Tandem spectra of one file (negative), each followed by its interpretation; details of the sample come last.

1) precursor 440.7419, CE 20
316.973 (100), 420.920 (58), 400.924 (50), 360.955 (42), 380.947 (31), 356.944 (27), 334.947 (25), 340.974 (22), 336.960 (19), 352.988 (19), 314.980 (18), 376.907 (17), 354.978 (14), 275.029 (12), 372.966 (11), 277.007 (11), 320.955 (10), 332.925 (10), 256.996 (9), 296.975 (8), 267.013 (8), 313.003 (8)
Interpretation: Reads as inorganic or metal-containing ion. tR 10.7 min.

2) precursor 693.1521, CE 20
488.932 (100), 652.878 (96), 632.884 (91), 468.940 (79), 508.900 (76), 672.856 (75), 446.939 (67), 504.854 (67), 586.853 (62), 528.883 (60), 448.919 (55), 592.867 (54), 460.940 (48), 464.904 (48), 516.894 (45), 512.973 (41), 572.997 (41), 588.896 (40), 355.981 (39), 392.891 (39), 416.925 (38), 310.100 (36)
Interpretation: Reads as inorganic or metal-containing ion. tR 10.8 min.

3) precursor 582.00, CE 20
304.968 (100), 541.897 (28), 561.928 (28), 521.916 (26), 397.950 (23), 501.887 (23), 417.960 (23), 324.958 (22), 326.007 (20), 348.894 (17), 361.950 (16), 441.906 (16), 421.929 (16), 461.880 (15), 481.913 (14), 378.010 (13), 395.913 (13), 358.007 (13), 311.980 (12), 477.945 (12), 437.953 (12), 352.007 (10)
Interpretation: Reads as inorganic or metal-containing ion. tR 10.9 min.

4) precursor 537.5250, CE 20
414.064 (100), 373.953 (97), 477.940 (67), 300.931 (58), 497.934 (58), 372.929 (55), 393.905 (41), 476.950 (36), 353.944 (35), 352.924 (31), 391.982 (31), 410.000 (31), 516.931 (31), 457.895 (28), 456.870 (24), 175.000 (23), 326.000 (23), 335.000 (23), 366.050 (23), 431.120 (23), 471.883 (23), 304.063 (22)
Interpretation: Reads as inorganic or metal-containing ion. tR 11.0 min.

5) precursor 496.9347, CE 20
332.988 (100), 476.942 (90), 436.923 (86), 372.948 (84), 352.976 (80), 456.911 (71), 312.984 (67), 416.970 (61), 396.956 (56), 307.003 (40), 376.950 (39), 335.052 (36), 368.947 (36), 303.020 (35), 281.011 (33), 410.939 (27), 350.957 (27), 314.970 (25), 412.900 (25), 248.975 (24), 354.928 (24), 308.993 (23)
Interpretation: Reads as inorganic or metal-containing ion. tR 11.0 min.

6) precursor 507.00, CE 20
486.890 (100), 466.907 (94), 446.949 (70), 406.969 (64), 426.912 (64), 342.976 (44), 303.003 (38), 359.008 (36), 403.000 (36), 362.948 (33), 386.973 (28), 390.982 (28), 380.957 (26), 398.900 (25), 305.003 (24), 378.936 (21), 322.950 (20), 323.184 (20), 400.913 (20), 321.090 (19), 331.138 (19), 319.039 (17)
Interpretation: Reads as inorganic or metal-containing ion. tR 11.1 min.

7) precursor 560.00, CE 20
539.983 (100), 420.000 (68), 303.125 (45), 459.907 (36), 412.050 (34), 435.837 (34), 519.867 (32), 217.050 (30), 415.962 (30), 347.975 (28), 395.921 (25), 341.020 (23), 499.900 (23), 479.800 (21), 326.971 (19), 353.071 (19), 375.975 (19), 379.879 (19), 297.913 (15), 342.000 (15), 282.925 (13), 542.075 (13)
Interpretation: Reads as inorganic or metal-containing ion. tR 11.2 min.

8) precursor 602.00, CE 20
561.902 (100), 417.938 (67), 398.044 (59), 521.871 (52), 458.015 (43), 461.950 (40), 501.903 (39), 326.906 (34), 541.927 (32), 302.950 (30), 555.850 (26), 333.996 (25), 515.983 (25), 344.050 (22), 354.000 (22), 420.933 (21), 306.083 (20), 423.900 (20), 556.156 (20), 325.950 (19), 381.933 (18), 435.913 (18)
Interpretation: Reads as inorganic or metal-containing ion. tR 11.2 min.

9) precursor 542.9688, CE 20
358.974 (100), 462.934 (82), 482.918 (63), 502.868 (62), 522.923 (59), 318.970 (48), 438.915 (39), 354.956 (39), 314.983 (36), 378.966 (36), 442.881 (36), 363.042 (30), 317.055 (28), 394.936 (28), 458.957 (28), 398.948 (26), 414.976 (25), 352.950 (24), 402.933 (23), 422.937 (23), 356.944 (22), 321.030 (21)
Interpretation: Reads as inorganic or metal-containing ion. tR 11.3 min.

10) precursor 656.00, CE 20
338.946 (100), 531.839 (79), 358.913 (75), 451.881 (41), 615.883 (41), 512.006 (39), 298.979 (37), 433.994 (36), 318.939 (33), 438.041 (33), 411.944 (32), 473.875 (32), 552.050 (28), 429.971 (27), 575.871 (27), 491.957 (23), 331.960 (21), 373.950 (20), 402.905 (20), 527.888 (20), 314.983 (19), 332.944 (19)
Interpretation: Reads as inorganic or metal-containing ion. tR 11.4 min.

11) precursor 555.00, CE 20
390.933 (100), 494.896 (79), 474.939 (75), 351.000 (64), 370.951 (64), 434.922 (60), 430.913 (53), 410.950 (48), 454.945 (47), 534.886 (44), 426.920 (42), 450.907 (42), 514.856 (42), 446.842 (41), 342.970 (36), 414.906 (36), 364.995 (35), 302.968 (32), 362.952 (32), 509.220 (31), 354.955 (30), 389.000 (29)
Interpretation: Reads as inorganic or metal-containing ion. tR 11.4 min.

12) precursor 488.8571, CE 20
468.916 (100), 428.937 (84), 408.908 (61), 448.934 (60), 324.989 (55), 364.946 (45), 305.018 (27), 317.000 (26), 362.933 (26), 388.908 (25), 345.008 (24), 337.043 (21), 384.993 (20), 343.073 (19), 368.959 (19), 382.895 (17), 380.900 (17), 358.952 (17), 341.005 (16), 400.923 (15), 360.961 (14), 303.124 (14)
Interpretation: Reads as inorganic or metal-containing ion. tR 11.4 min.

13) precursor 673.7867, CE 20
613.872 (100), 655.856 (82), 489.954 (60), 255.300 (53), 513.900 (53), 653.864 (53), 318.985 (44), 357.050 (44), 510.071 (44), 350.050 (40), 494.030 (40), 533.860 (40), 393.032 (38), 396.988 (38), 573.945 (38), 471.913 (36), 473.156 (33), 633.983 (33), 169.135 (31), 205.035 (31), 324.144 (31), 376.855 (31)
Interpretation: Reads as inorganic or metal-containing ion. tR 11.7 min.

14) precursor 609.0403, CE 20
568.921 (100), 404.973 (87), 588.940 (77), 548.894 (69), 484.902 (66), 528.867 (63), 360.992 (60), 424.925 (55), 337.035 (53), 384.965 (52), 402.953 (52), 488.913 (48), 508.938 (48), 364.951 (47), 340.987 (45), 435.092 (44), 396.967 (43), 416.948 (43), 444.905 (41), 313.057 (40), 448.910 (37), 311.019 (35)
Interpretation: Reads as inorganic or metal-containing ion. tR 11.9 min.

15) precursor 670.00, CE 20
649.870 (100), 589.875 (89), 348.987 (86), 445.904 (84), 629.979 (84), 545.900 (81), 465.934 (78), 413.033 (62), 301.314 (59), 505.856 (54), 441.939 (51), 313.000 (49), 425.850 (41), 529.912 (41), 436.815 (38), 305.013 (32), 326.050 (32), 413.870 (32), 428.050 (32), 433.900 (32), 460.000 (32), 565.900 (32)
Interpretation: Reads as inorganic or metal-containing ion. tR 11.9 min.

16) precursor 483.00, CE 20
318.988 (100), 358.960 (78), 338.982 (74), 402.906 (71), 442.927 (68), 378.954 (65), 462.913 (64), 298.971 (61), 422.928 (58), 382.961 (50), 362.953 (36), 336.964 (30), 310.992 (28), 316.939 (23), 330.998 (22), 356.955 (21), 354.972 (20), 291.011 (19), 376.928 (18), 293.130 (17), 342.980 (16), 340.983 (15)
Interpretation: Reads as inorganic or metal-containing ion. tR 11.9 min.

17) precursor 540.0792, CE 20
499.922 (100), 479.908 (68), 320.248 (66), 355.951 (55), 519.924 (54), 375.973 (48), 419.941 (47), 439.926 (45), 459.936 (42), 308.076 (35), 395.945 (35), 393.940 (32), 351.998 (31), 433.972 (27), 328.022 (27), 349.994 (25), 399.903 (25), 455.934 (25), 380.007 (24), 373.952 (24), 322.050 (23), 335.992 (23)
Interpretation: Reads as inorganic or metal-containing ion. tR 11.9 min.

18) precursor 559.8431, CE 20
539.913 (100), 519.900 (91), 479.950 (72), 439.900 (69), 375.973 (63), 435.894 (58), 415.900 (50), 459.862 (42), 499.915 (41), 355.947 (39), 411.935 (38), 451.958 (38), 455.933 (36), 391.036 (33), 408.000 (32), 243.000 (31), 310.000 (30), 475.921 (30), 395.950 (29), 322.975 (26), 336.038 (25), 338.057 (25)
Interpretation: Reads as inorganic or metal-containing ion. tR 12.1 min.

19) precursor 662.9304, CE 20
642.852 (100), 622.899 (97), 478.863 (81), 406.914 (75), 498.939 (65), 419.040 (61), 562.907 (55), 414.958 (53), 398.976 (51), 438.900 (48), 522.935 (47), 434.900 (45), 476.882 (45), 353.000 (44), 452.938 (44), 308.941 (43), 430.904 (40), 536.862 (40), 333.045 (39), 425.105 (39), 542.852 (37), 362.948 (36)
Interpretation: Reads as inorganic or metal-containing ion. tR 12.1 min.

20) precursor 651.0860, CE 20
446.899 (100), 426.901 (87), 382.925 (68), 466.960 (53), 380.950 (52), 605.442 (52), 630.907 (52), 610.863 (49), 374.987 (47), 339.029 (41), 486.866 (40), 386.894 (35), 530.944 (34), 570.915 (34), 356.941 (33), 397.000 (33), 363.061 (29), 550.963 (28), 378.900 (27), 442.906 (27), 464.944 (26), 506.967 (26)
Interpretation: Reads as inorganic or metal-containing ion. tR 12.5 min.

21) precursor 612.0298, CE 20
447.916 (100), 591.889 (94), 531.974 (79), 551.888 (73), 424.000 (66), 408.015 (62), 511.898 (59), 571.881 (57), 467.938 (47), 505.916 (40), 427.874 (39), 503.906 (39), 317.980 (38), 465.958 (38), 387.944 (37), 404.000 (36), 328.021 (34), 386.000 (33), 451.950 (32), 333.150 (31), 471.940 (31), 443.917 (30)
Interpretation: Reads as inorganic or metal-containing ion. tR 12.6 min.

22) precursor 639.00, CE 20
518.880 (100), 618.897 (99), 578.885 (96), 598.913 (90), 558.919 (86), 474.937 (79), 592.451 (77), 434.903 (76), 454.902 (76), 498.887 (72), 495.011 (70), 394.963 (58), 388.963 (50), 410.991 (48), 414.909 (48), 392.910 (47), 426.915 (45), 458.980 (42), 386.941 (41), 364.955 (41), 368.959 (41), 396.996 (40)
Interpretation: Reads as inorganic or metal-containing ion. tR 12.6 min.

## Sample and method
Organism or sample type: Mus musculus
Instrument: ABI Sciex 5500 QTrap
Preparation in this study: Lens homogenized in PBS, chloroform/methanol extraction with NaCl phase separation, dried organic phase reconstituted in chloroform/methanol; reversed-phase C18 LC, negative mode on ABI Sciex 5500 QTrap (EMS with IDA, precursor scans).
Run details: material: embryonic eye lens; method: precursor scan 283, negative mode, C18; time: embryonic day 18.5; genotype: wild type; sample source: Eye lens tissue
Project: Deficiency in glutathione peroxidase 4 (GPX4) results in abnormal lens development and newborn cataract
